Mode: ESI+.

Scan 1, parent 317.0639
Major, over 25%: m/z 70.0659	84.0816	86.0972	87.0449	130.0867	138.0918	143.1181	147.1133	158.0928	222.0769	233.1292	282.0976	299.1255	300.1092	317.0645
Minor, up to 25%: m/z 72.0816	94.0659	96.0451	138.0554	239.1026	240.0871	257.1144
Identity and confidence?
By mass alone: 158.0928 C6H12N3O2+, 147.1133 C6H15N2O2+, 138.0918 C8H12NO+, 138.0554 C7H8NO2+, 130.0867 C6H12NO2+, 96.0451 C5H6NO+, 94.0659 C6H8N+, 87.0449 C4H7O2+, 86.0972 C5H12N+, 84.0816 C5H10N+, 72.0816 C4H10N+, 70.0659 C4H8N+. Possible markers: 86.0972 (leucine or isoleucine immonium), 84.0816 (lysine or pipecolate immonium), 70.0659 (proline immonium). RT = 1.1 min

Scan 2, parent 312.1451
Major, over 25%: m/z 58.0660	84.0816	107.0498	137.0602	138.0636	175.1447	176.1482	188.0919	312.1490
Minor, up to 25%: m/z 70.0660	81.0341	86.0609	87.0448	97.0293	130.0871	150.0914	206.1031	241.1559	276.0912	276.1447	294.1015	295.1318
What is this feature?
Ion formula probably C15H22NO6+. RT = 1.1 min.
Assigned peaks: 312.1490 C15H22NO6+ precursor; 206.1031 C8H16NO5+ loss of C7H6O; 188.0919 C8H14NO4+ loss of C7H8O2; 150.0914 C9H12NO+ loss of C6H10O5; 137.0602 C8H9O2+ loss of C7H13NO4; 130.0871 C6H12NO2+ loss of C9H10O4; 107.0498 C7H7O+; 97.0293 C5H5O2+; 87.0448 C4H7O2+; 86.0609 C4H8NO+; 84.0816 C5H10N+; 81.0341 C5H5O+; 70.0660 C4H8N+; 58.0660 C3H8N+

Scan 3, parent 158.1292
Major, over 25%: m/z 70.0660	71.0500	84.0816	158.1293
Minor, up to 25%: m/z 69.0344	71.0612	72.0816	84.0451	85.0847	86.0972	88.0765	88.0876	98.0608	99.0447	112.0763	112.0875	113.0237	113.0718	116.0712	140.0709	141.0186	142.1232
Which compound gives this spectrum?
C7H16N3O+; most likely C7H15N3O as [M+H]+. No structure assigned. RT = 1.2 min.
Assigned peaks: 158.1293 C7H16N3O+ precursor; 113.0718 C5H9N2O+ loss of C2H7N; 112.0875 C5H10N3+ loss of C2H6O; 112.0763 C6H10NO+ loss of CH6N2; 98.0608 C5H8NO+ loss of C2H8N2; 88.0876 C3H10N3+ loss of C4H6O; 88.0765 C4H10NO+ loss of C3H6N2; 86.0972 C5H12N+ loss of C2H4N2O; 84.0816 C5H10N+ loss of C2H6N2O; 84.0451 C4H6NO+ loss of C3H10N2; 72.0816 C4H10N+ loss of C3H6N2O; 71.0612 C3H7N2+ loss of C4H9NO; 71.0500 C4H7O+ loss of C3H9N3; 70.0660 C4H8N+ loss of C3H8N2O; 69.0344 C4H5O+ loss of C3H11N3

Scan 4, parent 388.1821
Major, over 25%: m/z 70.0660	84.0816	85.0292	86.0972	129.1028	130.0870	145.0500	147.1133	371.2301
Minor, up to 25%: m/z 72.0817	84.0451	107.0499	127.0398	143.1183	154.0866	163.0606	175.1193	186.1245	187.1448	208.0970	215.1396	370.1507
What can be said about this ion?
By mass alone: 154.0866 C8H12NO2+, 147.1133 C6H15N2O2+, 145.0500 C6H9O4+, 143.1183 C7H15N2O+, 130.0870 C6H12NO2+, 129.1028 C6H13N2O+, 127.0398 C6H7O3+, 107.0499 C7H7O+, 86.0972 C5H12N+, 85.0292 C4H5O2+, 84.0816 C5H10N+, 84.0451 C4H6NO+, 70.0660 C4H8N+. Possible markers: 86.0972 (leucine or isoleucine immonium), 84.0816 (lysine or pipecolate immonium), 84.0451 (glutamate or glutamine fragment). RT = 1.1 min

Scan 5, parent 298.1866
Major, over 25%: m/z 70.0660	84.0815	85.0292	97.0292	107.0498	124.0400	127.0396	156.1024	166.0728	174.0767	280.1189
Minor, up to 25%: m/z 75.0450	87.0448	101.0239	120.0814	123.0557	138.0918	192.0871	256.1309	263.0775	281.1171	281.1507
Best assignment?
By mass alone: 166.0728 C6H8N5O+, 123.0557 C6H7N2O+, 97.0292 C5H5O2+, 87.0448 C4H7O2+, 85.0292 C4H5O2+, 84.0815 C5H10N+. Possible markers: 84.0815 (lysine or pipecolate immonium). RT = 1.1 min

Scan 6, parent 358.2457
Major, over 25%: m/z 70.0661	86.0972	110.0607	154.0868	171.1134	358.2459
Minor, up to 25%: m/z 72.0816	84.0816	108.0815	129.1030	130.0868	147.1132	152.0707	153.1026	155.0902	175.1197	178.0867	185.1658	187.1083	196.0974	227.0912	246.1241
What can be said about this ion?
Candidate ion formulas, none certain: C16H32N5O4+ 0.85. If right, neutral C16H31N5O4, [M+H]+. Under C16H32N5O4+: main product ions: 196.0974 C10H14NO3+, 187.1083 C8H15N2O3+, 185.1658 C10H21N2O+, 178.0867 C10H12NO2+, 175.1197 C6H15N4O2+, 171.1134 C8H15N2O2+, 154.0868 C8H12NO2+, 153.1026 C8H13N2O+, 152.0707 C8H10NO2+, 147.1132 C6H15N2O2+, 130.0868 C6H12NO2+, 129.1030 C6H13N2O+, 110.0607 C6H8NO+, 108.0815 C7H10N+, 86.0972 C5H12N+, 84.0816 C5H10N+, 72.0816 C4H10N+, 70.0661 C4H8N+. RT = 1.1 min

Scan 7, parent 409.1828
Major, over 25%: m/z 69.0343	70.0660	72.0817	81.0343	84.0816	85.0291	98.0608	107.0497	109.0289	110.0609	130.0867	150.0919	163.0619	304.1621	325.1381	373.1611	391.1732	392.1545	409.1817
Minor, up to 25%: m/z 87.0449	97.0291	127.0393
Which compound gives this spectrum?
Losses from the precursor: H2O to 391.1732. By mass alone: 163.0619 C7H7N4O+, 150.0919 C9H12NO+, 130.0867 C6H12NO2+, 127.0393 C6H7O3+, 110.0609 C6H8NO+, 109.0289 C6H5O2+, 107.0497 C7H7O+, 98.0608 C5H8NO+, 97.0291 C5H5O2+, 87.0449 C4H7O2+, 85.0291 C4H5O2+, 84.0816 C5H10N+, 81.0343 C5H5O+, 69.0343 C4H5O+. Possible markers: 84.0816 (lysine or pipecolate immonium). RT = 1.1 min

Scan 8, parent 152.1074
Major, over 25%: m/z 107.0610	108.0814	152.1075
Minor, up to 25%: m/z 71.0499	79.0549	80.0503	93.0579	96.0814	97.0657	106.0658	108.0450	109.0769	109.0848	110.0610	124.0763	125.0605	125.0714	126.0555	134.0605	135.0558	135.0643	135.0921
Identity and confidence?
C9H14NO+; most likely C9H13NO as [M+H]+. No structure assigned. RT = 1.1 min

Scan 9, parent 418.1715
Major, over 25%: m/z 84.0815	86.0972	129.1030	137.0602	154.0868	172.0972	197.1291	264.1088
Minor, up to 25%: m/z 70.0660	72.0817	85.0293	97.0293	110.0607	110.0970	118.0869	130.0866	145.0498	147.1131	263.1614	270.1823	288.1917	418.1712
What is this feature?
C18H28NO10+; most likely C18H27NO10 as [M+H]+. No structure assigned. RT = 1.1 min.
Assigned peaks: 418.1712 C18H28NO10+ precursor; 264.1088 C10H18NO7+ loss of C8H10O3; 172.0972 C8H14NO3+; 154.0868 C8H12NO2+; 145.0498 C6H9O4+; 137.0602 C8H9O2+; 130.0866 C6H12NO2+; 118.0869 C5H12NO2+; 110.0970 C7H12N+; 110.0607 C6H8NO+; 97.0293 C5H5O2+; 86.0972 C5H12N+; 85.0293 C4H5O2+; 84.0815 C5H10N+; 72.0817 C4H10N+; 70.0660 C4H8N+

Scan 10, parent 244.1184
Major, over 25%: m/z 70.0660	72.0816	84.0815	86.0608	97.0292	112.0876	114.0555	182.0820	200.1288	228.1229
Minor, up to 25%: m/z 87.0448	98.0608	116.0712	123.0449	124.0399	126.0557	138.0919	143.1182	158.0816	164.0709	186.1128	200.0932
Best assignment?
C11H18NO5+; most likely C11H17NO5 as [M+H]+. No structure assigned. RT = 1.1 min.
Assigned peaks: 200.1288 C10H18NO3+ loss of CO2; 200.0932 C9H14NO4+ loss of C2H4O; 186.1128 C9H16NO3+ loss of C2H2O2; 182.0820 C9H12NO3+ loss of C2H6O2; 164.0709 C9H10NO2+ loss of C2H8O3; 158.0816 C7H12NO3+ loss of C4H6O2; 138.0919 C8H12NO+ loss of C3H6O4; 126.0557 C6H8NO2+ loss of C5H10O3; 124.0399 C6H6NO2+ loss of C5H12O3; 123.0449 C7H7O2+ loss of C4H11NO3; 116.0712 C5H10NO2+ loss of C6H8O3; 114.0555 C5H8NO2+ loss of C6H10O3; 98.0608 C5H8NO+ loss of C6H10O4; 97.0292 C5H5O2+ loss of C6H13NO3; 87.0448 C4H7O2+ loss of C7H11NO3; 86.0608 C4H8NO+ loss of C7H10O4; 84.0815 C5H10N+ loss of C6H8O5; 72.0816 C4H10N+ loss of C7H8O5; 70.0660 C4H8N+ loss of C7H10O5

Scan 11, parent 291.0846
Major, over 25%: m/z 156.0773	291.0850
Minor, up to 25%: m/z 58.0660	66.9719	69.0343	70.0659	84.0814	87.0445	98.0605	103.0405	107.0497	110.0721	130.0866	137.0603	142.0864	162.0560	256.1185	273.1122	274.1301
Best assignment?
By mass alone: 156.0773 C6H10N3O2+, 137.0603 C8H9O2+, 130.0866 C6H12NO2+, 110.0721 C5H8N3+, 107.0497 C7H7O+, 98.0605 C5H8NO+, 87.0445 C4H7O2+, 84.0814 C5H10N+, 70.0659 C4H8N+, 69.0343 C4H5O+. Possible markers: 110.0721 (histidine immonium), 70.0659 (proline immonium). RT = 1.1 min

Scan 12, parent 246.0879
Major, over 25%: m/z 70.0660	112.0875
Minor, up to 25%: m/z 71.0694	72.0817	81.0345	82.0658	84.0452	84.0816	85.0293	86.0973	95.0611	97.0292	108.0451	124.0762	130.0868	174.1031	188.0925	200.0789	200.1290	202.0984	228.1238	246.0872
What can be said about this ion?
Ion formula probably C12H12N3O3+. RT = 1.1 min.
Assigned peaks: 246.0872 C12H12N3O3+ precursor; 202.0984 C11H12N3O+ loss of CO2; 174.1031 C10H12N3+ loss of C2O3; 108.0451 C6H6NO+ loss of C6H6N2O2; 97.0292 C5H5O2+ loss of C7H7N3O; 95.0611 C5H7N2+ loss of C7H5NO3; 85.0293 C4H5O2+ loss of C8H7N3O; 84.0452 C4H6NO+ loss of C8H6N2O2; 82.0658 C5H8N+ loss of C7H4N2O3; 81.0345 C5H5O+ loss of C7H7N3O2; 70.0660 C4H8N+ loss of C8H4N2O3

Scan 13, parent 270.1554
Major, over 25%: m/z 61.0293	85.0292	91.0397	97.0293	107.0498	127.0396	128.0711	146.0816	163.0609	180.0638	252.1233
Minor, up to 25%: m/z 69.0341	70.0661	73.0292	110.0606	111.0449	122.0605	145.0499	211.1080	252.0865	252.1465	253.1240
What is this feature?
Ion formula probably C10H24NO7+. RT = 1.1 min.
Assigned peaks: 145.0499 C6H9O4+ loss of C4H15NO3; 127.0396 C6H7O3+ loss of C4H17NO4; 111.0449 C6H7O2+ loss of C4H17NO5; 107.0498 C7H7O+ loss of C3H17NO6; 97.0293 C5H5O2+ loss of C5H19NO5; 91.0397 C3H7O3+ loss of C7H17NO4; 85.0292 C4H5O2+ loss of C6H19NO5; 73.0292 C3H5O2+ loss of C7H19NO5; 69.0341 C4H5O+; 61.0293 C2H5O2+

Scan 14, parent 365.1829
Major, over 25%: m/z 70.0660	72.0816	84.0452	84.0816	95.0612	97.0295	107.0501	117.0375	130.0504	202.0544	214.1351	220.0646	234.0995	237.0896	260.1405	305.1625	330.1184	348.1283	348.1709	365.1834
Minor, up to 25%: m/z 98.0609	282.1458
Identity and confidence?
Losses from the precursor: C2H4O2 to 305.1625. By mass alone: 130.0504 C5H8NO3+, 107.0501 C7H7O+, 98.0609 C5H8NO+, 95.0612 C5H7N2+, 84.0816 C5H10N+, 84.0452 C4H6NO+, 72.0816 C4H10N+. Possible markers: 84.0816 (lysine or pipecolate immonium), 84.0452 (glutamate or glutamine fragment). RT = 1.1 min

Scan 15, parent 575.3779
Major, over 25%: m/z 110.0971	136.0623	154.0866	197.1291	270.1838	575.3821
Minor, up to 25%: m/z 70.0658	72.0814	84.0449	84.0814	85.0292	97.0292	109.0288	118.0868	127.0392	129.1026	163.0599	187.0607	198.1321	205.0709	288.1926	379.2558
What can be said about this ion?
Ion formula probably C26H51N6O8+. Another ion of the same compound would help confirm this. RT = 1.1 min.
Assigned peaks: 575.3821 C26H51N6O8+ precursor; 288.1926 C13H26N3O4+; 205.0709 C8H13O6+; 197.1291 C10H17N2O2+; 187.0607 C8H11O5+; 154.0866 C8H12NO2+; 136.0623 C5H6N5+; 129.1026 C6H13N2O+; 127.0392 C6H7O3+; 118.0868 C5H12NO2+; 110.0971 C7H12N+; 109.0288 C6H5O2+; 97.0292 C5H5O2+; 85.0292 C4H5O2+; 84.0814 C5H10N+; 84.0449 C4H6NO+; 72.0814 C4H10N+; 70.0658 C4H8N+

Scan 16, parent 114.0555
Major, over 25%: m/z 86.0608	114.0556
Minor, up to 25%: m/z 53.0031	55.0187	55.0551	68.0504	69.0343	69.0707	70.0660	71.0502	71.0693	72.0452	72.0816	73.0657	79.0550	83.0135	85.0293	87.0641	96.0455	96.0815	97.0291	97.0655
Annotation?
C5H8NO2+; most likely C5H7NO2 as [M+H]+. No structure assigned. RT = 1.2 min.
Chance of each structure for C5H7NO2 [M+H]+: Glutarimide, O=C1CCCC(=O)N1, p=8%; 3-methyl-1H-pyrrole-2,5-diol, Cc1cc(O)[nH]c1O, p=7%; 4-cyanobutanoic acid, N#CCCCC(=O)O, p=4%; not listed, p=81%
Assigned peaks: 114.0556 C5H8NO2+ precursor; 97.0291 C5H5O2+ loss of NH3; 86.0608 C4H8NO+ loss of CO; 85.0293 C4H5O2+ loss of CH3N; 83.0135 C4H3O2+ loss of CH5N; 70.0660 C4H8N+ loss of CO2; 69.0343 C4H5O+ loss of CH3NO; 68.0504 C4H6N+ loss of CH2O2

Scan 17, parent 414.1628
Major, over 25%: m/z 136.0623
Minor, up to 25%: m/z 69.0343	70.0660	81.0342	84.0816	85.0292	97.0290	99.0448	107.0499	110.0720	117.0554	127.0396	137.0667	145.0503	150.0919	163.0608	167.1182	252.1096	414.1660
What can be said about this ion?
C16H24N5O8+; most likely C16H23N5O8 as [M+H]+. No structure assigned. RT = 1.1 min.
Assigned peaks: 414.1660 C16H24N5O8+ precursor; 136.0623 C5H6N5+; 117.0554 C5H9O3+; 107.0499 C7H7O+; 99.0448 C5H7O2+; 85.0292 C4H5O2+; 84.0816 C5H10N+; 81.0342 C5H5O+

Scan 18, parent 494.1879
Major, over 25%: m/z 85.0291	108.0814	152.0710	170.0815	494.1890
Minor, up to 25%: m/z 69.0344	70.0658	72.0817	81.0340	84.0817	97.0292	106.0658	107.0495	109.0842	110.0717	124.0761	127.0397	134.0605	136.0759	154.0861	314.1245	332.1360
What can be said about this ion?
[M+H]+ of C20H31NO13; a weak lead is Cc1ncc(COC2OC(CO)C(OC3OC(CO)C(O)C(O)C3O)C(O)C2O)c(CO)c1O or something close to it. RT = 1.1 min.
Assigned peaks: 494.1890 C20H32NO13+ precursor; 332.1360 C14H22NO8+ loss of C6H10O5; 314.1245 C14H20NO7+ loss of C6H12O6; 170.0815 C8H12NO3+; 154.0861 C8H12NO2+; 152.0710 C8H10NO2+; 136.0759 C8H10NO+; 134.0605 C8H8NO+; 127.0397 C6H7O3+; 124.0761 C7H10NO+; 108.0814 C7H10N+; 107.0495 C7H7O+; 106.0658 C7H8N+; 97.0292 C5H5O2+; 85.0291 C4H5O2+; 84.0817 C5H10N+; 81.0340 C5H5O+; 72.0817 C4H10N+; 70.0658 C4H8N+; 69.0344 C4H5O+

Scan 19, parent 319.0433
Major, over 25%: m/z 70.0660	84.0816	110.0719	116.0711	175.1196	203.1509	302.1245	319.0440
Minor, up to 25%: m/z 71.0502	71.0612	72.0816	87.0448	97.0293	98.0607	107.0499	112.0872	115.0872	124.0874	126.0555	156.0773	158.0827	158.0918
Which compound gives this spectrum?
By mass alone: 156.0773 C6H10N3O2+, 126.0555 C6H8NO2+, 124.0874 C6H10N3+, 116.0711 C5H10NO2+, 115.0872 C5H11N2O+, 112.0872 C5H10N3+, 110.0719 C5H8N3+, 107.0499 C7H7O+, 98.0607 C5H8NO+, 97.0293 C5H5O2+, 87.0448 C4H7O2+, 84.0816 C5H10N+, 72.0816 C4H10N+, 71.0612 C3H7N2+. Possible markers: 110.0719 (histidine immonium), 84.0816 (lysine or pipecolate immonium). RT = 1.1 min

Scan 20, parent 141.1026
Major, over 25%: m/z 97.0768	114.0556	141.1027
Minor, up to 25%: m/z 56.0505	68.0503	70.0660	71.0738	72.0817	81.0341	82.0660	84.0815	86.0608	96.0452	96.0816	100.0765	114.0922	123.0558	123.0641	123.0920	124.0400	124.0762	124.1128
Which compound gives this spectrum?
Ion formula probably C7H13N2O+. RT = 1.1 min.
Assigned peaks: 141.1027 C7H13N2O+ precursor; 124.0762 C7H10NO+ loss of NH3; 123.0920 C7H11N2+ loss of H2O; 114.0922 C6H12NO+ loss of HCN; 100.0765 C5H10NO+ loss of C2H3N; 97.0768 C5H9N2+ loss of C2H4O; 96.0816 C6H10N+ loss of CH3NO; 96.0452 C5H6NO+ loss of C2H7N; 86.0608 C4H8NO+ loss of C3H5N; 84.0815 C5H10N+ loss of C2H3NO; 82.0660 C5H8N+ loss of C2H5NO; 81.0341 C5H5O+ loss of C2H8N2; 72.0817 C4H10N+ loss of C3H3NO; 70.0660 C4H8N+ loss of C3H5NO; 68.0503 C4H6N+ loss of C3H7NO; 56.0505 C3H6N+ loss of C4H7NO

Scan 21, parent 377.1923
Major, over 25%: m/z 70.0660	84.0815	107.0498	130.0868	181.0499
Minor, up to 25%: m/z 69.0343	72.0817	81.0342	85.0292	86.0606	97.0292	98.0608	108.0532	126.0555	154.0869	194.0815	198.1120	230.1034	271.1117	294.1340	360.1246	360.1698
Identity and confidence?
Ion formula probably C16H29N2O8+. RT = 1.1 min.
Assigned peaks: 230.1034 C10H16NO5+ loss of C6H13NO3; 194.0815 C10H12NO3+ loss of C6H17NO5; 181.0499 C9H9O4+ loss of C7H20N2O4; 154.0869 C8H12NO2+; 130.0868 C6H12NO2+; 126.0555 C6H8NO2+; 107.0498 C7H7O+; 98.0608 C5H8NO+; 97.0292 C5H5O2+; 86.0606 C4H8NO+; 85.0292 C4H5O2+; 84.0815 C5H10N+; 81.0342 C5H5O+; 72.0817 C4H10N+; 70.0660 C4H8N+; 69.0343 C4H5O+

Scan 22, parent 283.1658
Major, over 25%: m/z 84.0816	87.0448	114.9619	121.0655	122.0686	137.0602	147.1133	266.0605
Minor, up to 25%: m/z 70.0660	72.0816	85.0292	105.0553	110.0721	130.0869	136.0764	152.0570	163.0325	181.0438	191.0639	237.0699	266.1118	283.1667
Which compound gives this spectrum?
C14H23N2O4+; most likely C14H22N2O4 as [M+H]+. No structure assigned. RT = 1.1 min.
Chance of each structure for C14H22N2O4 [M+H]+: COc1cc(CNCCCCC(N)C(=O)O)ccc1O, p=20%; COc1cc(CNC(CCCCN)C(=O)O)ccc1O, p=11%; not listed, p=69%
Assigned peaks: 283.1667 C14H23N2O4+ precursor; 147.1133 C6H15N2O2+ loss of C8H8O2; 137.0602 C8H9O2+ loss of C6H14N2O2; 136.0764 C8H10NO+ loss of C6H13NO3; 130.0869 C6H12NO2+ loss of C8H11NO2; 121.0655 C8H9O+ loss of C6H14N2O3; 105.0553 C4H9O3+ loss of C10H14N2O; 87.0448 C4H7O2+ loss of C10H16N2O2; 85.0292 C4H5O2+ loss of C10H18N2O2; 84.0816 C5H10N+ loss of C9H13NO4; 72.0816 C4H10N+; 70.0660 C4H8N+

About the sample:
Organism: Cyrtopodium glutiniferum
MS platform: Q Exactive Plus
Study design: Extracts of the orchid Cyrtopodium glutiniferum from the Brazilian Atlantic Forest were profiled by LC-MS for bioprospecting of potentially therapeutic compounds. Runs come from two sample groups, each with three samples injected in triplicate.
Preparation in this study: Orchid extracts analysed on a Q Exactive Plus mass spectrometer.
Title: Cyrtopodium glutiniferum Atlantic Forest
